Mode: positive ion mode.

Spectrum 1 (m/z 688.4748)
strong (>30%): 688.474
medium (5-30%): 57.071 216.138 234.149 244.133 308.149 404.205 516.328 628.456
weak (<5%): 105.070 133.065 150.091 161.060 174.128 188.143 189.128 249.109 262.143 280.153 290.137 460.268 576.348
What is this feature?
Losses from the precursor: C2H4O2 to 628.456. Small ions: 174.128 C12H16N+, 105.070 C8H9+, 57.071 C4H9+. tR 9.5 min.

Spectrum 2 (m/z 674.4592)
strong (>30%): 294.133 674.458 [C37H65NNaO8+ precursor]
medium (5-30%): 57.071 [C4H9+] 171.064 [C6H12NaO4+] 208.133 [C12H18NO2+] 250.143 [C14H20NO3+] 293.172 [C15H26NaO4+] 312.144 [C15H22NO6+] 335.219 [C18H32NaO4+] 361.234 391.283 [C22H40NaO4+] 421.255
weak (<5%): 71.086 [C5H11+] 79.055 [C6H7+] 100.893 142.077 175.872 199.165 243.880 272.878 477.319 [C26H46NaO6+]
Identity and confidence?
Best ion formula, uncertain: C37H65NNaO8+. Another ion of the same compound would help confirm this. (p = 0.51). tR 9.5 min.

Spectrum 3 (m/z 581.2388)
strong (>30%): 107.049 [C7H7O+] 415.175 [C23H27O7+]
medium (5-30%): 83.050 [C5H7O+] 563.227 [C32H35O9+ loss of H2O]
weak (<5%): 55.055 121.065 159.080 267.122
What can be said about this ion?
Likely formula C32H36O10 ([M+H]+, ion C32H37O10+). (p = 0.88). tR 9.5 min.
Structure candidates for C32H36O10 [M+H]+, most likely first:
O=C(CCc1ccc(O)cc1)OCC(CO)(COC(=O)CCc1ccc(O)cc1)COC(=O)CCc1ccc(O)cc1 (in silico), p=21%
something else, p=79%

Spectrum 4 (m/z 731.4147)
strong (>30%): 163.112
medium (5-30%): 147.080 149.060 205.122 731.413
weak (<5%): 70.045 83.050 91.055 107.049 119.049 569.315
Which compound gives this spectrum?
Formula candidates: C44H59O9+ (score 0.47, explains 96%). tR 9.5 min.

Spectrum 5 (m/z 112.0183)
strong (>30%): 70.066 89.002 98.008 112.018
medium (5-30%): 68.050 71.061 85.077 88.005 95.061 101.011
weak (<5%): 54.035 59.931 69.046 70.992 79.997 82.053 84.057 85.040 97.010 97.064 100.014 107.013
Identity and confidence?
No annotation. tR 9.5 min.

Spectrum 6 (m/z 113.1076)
strong (>30%): 83.061 [C4H7N2+ loss of C2H6]
medium (5-30%): 54.035 [C3H4N+ loss of C3H9N] 70.066 [C4H8N+ loss of C2H5N] 86.060 95.061 96.081 [C6H10N+ loss of NH3] 113.107 [C6H13N2+ precursor]
weak (<5%): 56.050 58.066 59.050 59.061 60.045 68.050 69.034 70.029 71.061 72.045 90.001 96.008 99.006
What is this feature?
Likely formula C6H12N2 ([M+H]+, ion C6H13N2+). (p = 0.86). tR 9.6 min.

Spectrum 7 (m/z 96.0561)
strong (>30%): 54.035 [C3H4N+ loss of CH2N2] 81.045 96.056 [C4H6N3+ precursor]
medium (5-30%): 55.030 [C2H3N2+ loss of C2H3N] 55.042 68.050 69.045 [C3H5N2+ loss of HCN] 81.058
weak (<5%): 56.050 [C3H6N+ loss of CN2] 69.053 79.055 83.904 94.066
Best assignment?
Best ion formula, uncertain: C4H6N3+. (p = 0.70). tR 9.6 min.
Structure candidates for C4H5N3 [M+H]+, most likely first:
2-aminopyrimidine, Nc1ncccn1, p=14%
something else, p=86%

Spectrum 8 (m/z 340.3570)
strong (>30%): 340.356 [C22H46NO+ precursor]
medium (5-30%): 57.071 [C4H9+] 88.076 [C4H10NO+] 102.091 [C5H12NO+]
weak (<5%): 67.002 69.070 [C5H9+] 71.086 [C5H11+] 74.061 [C3H8NO+] 83.086 [C6H11+] 95.085 [C7H11+] 101.960 110.115 116.107 [C6H14NO+] 130.123 [C7H16NO+] 185.997
What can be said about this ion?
Tentatively Docosanamide, CCCCCCCCCCCCCCCCCCCCCC(N)=O or a related isomer (C22H45NO, [M+H]+). Likely class: Fatty Acyls. (p = 0.64). tR 9.7 min.
Structure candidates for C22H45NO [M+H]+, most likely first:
Docosanamide, CCCCCCCCCCCCCCCCCCCCCC(N)=O, p=64%
something else, p=36%

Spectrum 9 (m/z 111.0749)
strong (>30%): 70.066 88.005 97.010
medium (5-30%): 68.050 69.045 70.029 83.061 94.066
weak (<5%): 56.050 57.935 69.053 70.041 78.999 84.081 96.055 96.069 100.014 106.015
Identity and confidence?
No annotation. tR 9.7 min.

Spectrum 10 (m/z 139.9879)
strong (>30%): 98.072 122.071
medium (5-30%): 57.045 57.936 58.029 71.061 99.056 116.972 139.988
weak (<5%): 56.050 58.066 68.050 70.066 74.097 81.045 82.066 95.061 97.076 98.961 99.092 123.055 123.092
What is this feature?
No confident match or formula. tR 9.7 min.

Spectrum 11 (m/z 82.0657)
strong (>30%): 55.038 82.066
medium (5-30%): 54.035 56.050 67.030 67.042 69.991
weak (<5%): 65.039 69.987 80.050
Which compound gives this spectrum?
Likely formula C5H7N ([M+H]+, ion C5H8N+). tR 9.7 min.

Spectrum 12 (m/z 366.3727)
strong (>30%): 57.071 [C4H9+] 69.070 [C5H9+] 83.086 [C6H11+] 366.372 [C24H48NO+ precursor]
medium (5-30%): 55.055 [C4H7+] 67.055 [C5H7+] 71.086 [C5H11+] 81.070 [C6H9+] 85.102 [C6H13+] 93.070 [C7H9+] 95.086 [C7H11+] 97.065 [C6H9O+] 97.101 [C7H13+] 109.101 [C8H13+] 111.081 [C7H11O+] 111.117 [C8H15+] 114.091 [C6H12NO+] 121.101 [C9H13+] 135.117 [C10H15+] 331.335 [C24H43+ loss of H2O + NH3] 349.347 [C24H45O+ loss of NH3]
weak (<5%): 107.086 [C8H11+]
Which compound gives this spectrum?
Likely formula C24H47NO ([M+H]+, ion C24H48NO+). Likely class: Fatty Acyls. (p = 0.93). tR 9.7 min.

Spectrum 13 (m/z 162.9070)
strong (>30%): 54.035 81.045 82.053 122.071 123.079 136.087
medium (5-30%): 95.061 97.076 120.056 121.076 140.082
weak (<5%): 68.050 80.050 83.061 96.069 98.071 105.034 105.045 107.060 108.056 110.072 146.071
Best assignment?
No annotation. tR 9.7 min.

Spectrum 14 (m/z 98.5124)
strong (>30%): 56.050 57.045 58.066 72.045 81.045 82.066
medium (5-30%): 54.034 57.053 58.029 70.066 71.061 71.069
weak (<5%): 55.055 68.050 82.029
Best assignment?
No confident match or formula. tR 9.7 min.

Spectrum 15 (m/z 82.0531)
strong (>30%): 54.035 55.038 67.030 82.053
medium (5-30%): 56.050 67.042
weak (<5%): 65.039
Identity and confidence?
Small ions: 67.030 C3H3N2+, 54.035 C3H4N+. tR 9.7 min.

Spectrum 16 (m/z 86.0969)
strong (>30%): 58.066 [C3H8N+ loss of C2H4] 86.097 [C5H12N+ precursor]
medium (5-30%): 68.050 69.053 69.058 69.070 [C5H9+ loss of NH3] 71.061
weak (<5%): 53.961 54.035 55.019 56.050 57.058 59.069 61.997 69.034 69.045 70.066 [C4H8N+ loss of CH4] 71.073
Best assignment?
Likely formula C5H11N ([M+H]+, ion C5H12N+). (p = 0.78). tR 9.7 min.
Structure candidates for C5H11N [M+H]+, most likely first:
pentan-3-imine, CCC(=N)CC, p=6%
pentan-2-imine, CCCC(C)=N, p=4%
something else, p=90%

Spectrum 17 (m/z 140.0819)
strong (>30%): 59.061 [C2H7N2+ loss of C4H3NO] 70.066 [C4H8N+ loss of C2H2N2O] 100.051 [C3H6N3O+ loss of C3H4] 100.087 112.087 [C5H10N3+ loss of CO] 118.968
medium (5-30%): 56.050 [C3H6N+ loss of C3H4N2O] 57.045 [C2H5N2+ loss of C4H5NO] 58.066 [C3H8N+ loss of C3H2N2O] 59.931 71.061 [C3H7N2+ loss of C3H3NO] 72.081 [C4H10N+ loss of C2N2O] 82.066 [C5H8N+ loss of CH2N2O] 83.061 [C4H7N2+ loss of C2H3NO] 84.081 [C5H10N+ loss of CN2O] 85.076 [C4H9N2+ loss of C2HNO] 98.072 [C4H8N3+ loss of C2H2O] 99.056 [C4H7N2O+ loss of C2H3N] 101.071 [C4H9N2O+ loss of C2HN] 111.092 124.087 125.107
What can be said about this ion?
Best ion formula, uncertain: C6H10N3O+. (p = 0.81). tR 9.8 min.

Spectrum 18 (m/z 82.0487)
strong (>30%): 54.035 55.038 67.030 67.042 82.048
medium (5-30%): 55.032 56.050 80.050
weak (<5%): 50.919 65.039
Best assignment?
Losses from the precursor: HCN to 55.038. tR 9.8 min.

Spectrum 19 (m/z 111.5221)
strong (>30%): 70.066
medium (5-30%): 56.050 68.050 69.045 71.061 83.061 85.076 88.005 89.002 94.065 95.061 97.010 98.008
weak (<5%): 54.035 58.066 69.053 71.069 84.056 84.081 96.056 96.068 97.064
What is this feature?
No annotation. tR 9.9 min.

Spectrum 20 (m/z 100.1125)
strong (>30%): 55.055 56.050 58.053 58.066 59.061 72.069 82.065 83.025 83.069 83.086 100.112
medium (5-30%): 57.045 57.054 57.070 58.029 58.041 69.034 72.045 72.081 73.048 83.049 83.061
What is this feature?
The ion is C6H14N+. A better scan would help confirm this. tR 9.9 min.

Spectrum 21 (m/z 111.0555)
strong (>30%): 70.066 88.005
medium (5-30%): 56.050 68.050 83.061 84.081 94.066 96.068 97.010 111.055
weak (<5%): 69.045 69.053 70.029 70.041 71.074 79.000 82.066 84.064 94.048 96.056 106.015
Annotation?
Best ion formula, uncertain: C5H7N2O+. Another ion of the same compound would help confirm this. tR 9.9 min.

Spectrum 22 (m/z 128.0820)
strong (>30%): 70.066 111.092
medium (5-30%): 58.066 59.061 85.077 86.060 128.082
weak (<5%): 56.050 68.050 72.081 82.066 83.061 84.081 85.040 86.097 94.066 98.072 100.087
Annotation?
Best ion formula, uncertain: C5H10N3O+. Some main peaks are unassigned, so the spectrum may be mixed. tR 9.9 min.

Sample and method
Mass spectrometer: Q Exactive Plus
Material: backyard soil
State: OK
Method: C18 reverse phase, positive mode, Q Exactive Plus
Setting: city: Norman
Extract: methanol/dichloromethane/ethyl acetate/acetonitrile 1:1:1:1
Data set: Universtiy of Oklahoma USA soils 2019
